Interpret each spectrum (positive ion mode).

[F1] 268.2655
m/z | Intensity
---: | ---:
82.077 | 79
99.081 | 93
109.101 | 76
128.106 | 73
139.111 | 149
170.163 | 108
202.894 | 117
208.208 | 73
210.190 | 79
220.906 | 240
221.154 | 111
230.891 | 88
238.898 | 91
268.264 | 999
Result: Ion formula C17H34NO+; adduct and structure open. A better scan would help confirm this. Observed at 5.8 min.

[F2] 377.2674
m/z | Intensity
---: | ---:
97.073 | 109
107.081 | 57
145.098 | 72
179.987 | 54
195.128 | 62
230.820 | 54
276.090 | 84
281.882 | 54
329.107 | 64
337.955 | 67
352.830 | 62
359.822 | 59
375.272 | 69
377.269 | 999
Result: Tentative composition C23H37O4+. A better scan would help confirm this. Observed at 5.9 min.

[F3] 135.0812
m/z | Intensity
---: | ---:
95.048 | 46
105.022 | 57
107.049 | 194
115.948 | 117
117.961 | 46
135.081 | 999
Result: Tentative composition C9H11O+. Observed at 5.9 min.

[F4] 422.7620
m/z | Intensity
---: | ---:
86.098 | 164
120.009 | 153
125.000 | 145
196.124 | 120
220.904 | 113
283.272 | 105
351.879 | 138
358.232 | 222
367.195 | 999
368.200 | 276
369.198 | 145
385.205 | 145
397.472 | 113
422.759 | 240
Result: Unassigned. Observed at 6.3 min.

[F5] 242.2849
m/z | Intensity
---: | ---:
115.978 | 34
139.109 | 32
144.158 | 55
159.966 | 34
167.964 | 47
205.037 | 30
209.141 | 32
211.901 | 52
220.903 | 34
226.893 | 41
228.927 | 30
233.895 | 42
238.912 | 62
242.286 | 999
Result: Tentative composition C16H36N+. Observed at 6.4 min.

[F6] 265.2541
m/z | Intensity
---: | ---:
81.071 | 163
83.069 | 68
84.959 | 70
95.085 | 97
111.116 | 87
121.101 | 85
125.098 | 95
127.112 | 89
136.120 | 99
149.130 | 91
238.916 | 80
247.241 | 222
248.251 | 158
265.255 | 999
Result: Tentative composition C18H33O+. Observed at 6.5 min.

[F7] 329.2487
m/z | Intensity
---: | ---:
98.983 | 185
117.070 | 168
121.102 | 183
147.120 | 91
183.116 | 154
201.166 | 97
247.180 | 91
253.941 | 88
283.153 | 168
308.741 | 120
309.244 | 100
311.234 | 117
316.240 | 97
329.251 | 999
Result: Tentative composition C22H33O2+. Observed at 6.6 min.

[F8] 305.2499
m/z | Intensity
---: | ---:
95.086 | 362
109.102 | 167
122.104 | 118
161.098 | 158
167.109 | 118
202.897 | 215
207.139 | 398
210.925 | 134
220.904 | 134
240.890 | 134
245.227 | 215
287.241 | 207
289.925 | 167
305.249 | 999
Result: Tentative composition C20H33O2+. Observed at 6.7 min.

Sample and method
Sample origin: Mus musculus
MS platform: Bruker impact HD (Q-TOF)
Preparation in this study: Tissue and biofluid extracts analysed by LC-MS/MS on a Bruker impact HD Q-TOF.
This injection: treatment: poly(I:C) (maternal immune stimulation); material: serum; time: embryonic day 17.5
Study: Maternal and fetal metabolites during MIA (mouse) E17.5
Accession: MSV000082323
